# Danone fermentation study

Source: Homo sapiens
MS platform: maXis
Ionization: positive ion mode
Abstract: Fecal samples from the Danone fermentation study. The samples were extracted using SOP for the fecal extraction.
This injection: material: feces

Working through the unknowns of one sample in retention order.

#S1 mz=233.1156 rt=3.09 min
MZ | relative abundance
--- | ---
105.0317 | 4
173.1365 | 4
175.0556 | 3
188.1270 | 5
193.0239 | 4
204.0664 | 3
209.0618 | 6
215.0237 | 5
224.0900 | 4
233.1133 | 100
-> Tentative composition C12H18NaO3+. This scan alone may not settle the call.

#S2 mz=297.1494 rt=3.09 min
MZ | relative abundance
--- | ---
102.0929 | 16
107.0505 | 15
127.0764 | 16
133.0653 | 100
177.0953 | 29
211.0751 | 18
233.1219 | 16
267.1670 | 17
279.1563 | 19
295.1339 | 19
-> The ion is C19H21O3+. This scan alone may not settle the call. Much of the strong signal is not assigned to this ion.

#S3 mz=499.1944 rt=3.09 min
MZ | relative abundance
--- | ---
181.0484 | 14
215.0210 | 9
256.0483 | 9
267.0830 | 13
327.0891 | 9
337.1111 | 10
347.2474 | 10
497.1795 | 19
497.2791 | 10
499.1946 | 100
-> Tentative composition C25H32NaO9+. This ion alone may not settle the call.

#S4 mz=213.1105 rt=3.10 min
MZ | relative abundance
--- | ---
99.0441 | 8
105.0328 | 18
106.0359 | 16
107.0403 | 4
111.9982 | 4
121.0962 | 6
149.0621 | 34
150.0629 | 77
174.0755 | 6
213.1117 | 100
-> By mass alone: 121.0962 C4H13N2O2+, 99.0441 C5H7O2+.

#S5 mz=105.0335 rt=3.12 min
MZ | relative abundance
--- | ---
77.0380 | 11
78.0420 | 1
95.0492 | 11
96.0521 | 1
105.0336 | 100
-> The ion is C7H5O+. This scan alone may not settle the call. Confidence 0.95.
Possible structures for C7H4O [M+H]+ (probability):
0.08 bicyclo[2.2.1]hepta-1(6),3,5-trien-2-one, O=C1C=C2C=C=C1C2
0.05 bicyclo[3.1.0]hexa-1,3,5-triene-2-carbaldehyde, O=Cc1ccc2cc1-2
0.03 C=C1C=C=C=CC1=O
0.84 something else
Assigned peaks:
105.0336: C7H5O+ (precursor)
77.0380: C6H5+ loss of CO

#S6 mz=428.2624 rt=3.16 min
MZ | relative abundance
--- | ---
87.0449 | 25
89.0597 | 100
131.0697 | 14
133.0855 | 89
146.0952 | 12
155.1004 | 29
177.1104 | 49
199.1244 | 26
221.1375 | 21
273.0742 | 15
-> Tentative composition C22H38NO7+. This scan alone may not settle the call. Confidence 0.81.
Assigned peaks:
221.1375: C10H21O5+
133.0855: C6H13O3+
131.0697: C6H11O3+
89.0597: C4H9O2+
87.0449: C4H7O2+

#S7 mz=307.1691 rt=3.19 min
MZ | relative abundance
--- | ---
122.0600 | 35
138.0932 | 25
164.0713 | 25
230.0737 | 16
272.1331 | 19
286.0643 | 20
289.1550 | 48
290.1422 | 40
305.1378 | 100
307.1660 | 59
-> Precursor loses NH3 to 290.1422.

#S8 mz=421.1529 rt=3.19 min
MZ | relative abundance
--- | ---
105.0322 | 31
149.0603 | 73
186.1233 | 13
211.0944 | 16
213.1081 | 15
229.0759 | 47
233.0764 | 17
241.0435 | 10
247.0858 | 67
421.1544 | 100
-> Tentative composition C19H25N4O5S+. Confidence 0.58.
Possible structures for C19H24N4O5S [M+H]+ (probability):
0.43 CCCCC(Sc1nc(N)c(NC(=O)c2ccc(OCC)cc2)c(=O)[nH]1)C(=O)O
0.57 something else
Assigned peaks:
421.1544: C19H25N4O5S+ (precursor)
241.0435: C13H9N2OS+ loss of C6H16N2O4
211.0944: C9H13N3O3+•
186.1233: C8H16N3O2+
149.0603: C9H9O2+
105.0322: C5H3N3+•

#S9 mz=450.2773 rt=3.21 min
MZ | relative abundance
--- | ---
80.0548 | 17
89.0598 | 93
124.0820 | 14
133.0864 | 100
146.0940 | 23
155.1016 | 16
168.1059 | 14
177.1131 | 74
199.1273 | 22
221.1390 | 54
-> By mass alone: 133.0864 C6H13O3+, 89.0598 C4H9O2+.

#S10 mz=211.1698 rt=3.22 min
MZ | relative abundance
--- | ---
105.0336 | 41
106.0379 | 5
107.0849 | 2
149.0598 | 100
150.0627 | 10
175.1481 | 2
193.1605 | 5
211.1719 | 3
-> The ion is C13H23O2+. This scan alone may not settle the call. Much of the strong signal is not assigned to this ion.

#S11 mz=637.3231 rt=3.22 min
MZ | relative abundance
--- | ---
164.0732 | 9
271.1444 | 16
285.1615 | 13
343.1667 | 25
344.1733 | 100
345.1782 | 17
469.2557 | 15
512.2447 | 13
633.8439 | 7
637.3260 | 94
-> Tentative composition C34H45N4O8+. This ion alone may not settle the call. Confidence 0.56.
Assigned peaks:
637.3260: C34H45N4O8+ (precursor)
512.2447: C32H34NO5+ loss of C2H11N3O3
271.1444: C16H19N2O2+

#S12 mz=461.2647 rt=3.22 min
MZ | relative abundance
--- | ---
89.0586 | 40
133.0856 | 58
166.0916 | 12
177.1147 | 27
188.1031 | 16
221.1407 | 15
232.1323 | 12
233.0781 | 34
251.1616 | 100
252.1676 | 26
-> Tentative composition C25H37N2O6+. This scan alone may not settle the call.

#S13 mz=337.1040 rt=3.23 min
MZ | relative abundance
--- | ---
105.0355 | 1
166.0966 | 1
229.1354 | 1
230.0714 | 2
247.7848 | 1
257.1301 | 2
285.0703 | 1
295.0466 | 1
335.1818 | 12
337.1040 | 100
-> Tentative composition C18H18NaO5+. This scan alone may not settle the call.

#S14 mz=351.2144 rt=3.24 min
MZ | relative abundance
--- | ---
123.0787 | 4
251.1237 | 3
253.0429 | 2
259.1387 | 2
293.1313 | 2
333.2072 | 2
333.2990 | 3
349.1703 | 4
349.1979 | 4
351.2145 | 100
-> Tentative composition C20H31O5+. This scan alone may not settle the call.

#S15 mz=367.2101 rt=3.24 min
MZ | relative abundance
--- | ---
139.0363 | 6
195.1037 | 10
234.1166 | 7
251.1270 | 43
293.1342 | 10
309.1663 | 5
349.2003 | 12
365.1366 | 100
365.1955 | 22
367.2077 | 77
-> Tentative composition C18H32NaO6+. This scan alone may not settle the call.
